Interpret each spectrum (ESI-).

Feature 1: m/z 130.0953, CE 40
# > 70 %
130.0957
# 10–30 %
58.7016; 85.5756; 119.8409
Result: Tentative composition C7H13O2-. What was isolated is the M+1 isotope of that ion. Elutes at 1001 s.

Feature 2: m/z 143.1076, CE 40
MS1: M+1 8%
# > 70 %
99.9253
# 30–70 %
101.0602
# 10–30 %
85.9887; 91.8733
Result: C8H15O2-; most likely C8H16O2 as [M-H]-. No structure assigned. Some main peaks are unassigned, so the spectrum may be mixed. Elutes at 1001 s.

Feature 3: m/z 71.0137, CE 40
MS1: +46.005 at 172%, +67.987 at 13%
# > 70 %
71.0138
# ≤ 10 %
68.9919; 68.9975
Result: Composition C3H3O2-; not identified further. May be an in-source fragment. Elutes at 1001 s.

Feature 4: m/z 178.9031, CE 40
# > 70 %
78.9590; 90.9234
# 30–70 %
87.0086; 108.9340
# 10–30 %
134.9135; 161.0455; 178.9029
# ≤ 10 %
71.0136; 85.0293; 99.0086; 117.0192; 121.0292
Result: Formula: undetermined. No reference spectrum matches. The spectrum may be mixed. Elutes at 1001 s.

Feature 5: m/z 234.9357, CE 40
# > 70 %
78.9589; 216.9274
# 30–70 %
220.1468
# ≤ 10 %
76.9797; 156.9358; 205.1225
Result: Reads as inorganic or metal-containing ion. Confidence 0.80. The spectrum may be mixed. Elutes at 1002 s.

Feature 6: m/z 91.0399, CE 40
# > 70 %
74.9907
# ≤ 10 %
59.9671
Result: C3H7O3-; most likely C3H8O3 as [M-H]-. No structure assigned. Some main peaks are unassigned, so the spectrum may be mixed. The spectrum may be mixed. Elutes at 1002 s.

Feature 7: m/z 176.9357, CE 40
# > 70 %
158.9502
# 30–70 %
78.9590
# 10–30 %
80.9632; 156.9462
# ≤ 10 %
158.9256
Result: Reads as inorganic or metal-containing ion. Confidence 0.80. The spectrum may be mixed. Elutes at 1002 s.

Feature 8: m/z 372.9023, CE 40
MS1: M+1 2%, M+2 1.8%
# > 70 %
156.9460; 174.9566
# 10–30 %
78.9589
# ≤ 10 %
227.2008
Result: Reads as inorganic or metal-containing ion. Confidence 0.80. Elutes at 1003 s.

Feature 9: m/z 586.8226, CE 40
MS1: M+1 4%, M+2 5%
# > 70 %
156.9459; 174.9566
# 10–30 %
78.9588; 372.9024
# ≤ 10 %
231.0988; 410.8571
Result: Reads as inorganic or metal-containing ion. Confidence 0.80. Elutes at 1004 s.

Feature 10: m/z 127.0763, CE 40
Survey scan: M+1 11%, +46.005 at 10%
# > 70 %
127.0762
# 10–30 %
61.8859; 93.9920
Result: Tentative composition C7H11O2-. May be an in-source fragment. Elutes at 1004 s.

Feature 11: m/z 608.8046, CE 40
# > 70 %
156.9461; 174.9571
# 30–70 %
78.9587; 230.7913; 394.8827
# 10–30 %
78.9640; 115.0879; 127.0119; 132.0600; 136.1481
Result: Reads as inorganic or metal-containing ion. Confidence 0.80. Elutes at 1004 s.

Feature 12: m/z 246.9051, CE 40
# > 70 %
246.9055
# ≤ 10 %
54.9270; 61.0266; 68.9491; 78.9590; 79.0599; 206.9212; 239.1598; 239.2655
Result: Tentative composition C8Cl3N2O-. What was isolated is the M+2 isotope of that ion. Elutes at 1004 s.

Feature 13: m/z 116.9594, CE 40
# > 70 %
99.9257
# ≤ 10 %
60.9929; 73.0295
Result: Reads as inorganic or metal-containing ion. Confidence 0.80. The spectrum may be mixed. Elutes at 1004 s.

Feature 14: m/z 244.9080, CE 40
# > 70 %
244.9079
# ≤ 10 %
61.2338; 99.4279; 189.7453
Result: Tentative composition C8Cl3N2O-. A better scan would help confirm this. Elutes at 1005 s.

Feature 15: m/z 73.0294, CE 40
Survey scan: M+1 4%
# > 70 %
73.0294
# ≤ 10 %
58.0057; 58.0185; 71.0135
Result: C3H5O2-; most likely C3H6O2 as [M-H]-. No structure assigned. Elutes at 1005 s.

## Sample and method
Acquired on: Thermo Q Exactive HF-X Orbitrap
Run type: pooled QC
Method: data-dependent MS/MS, negative mode
Sample: chromatography: HILIC; SeQuant ZIC- pHILIC (150 x 2.1mm,5um); material: Brain
Dataset: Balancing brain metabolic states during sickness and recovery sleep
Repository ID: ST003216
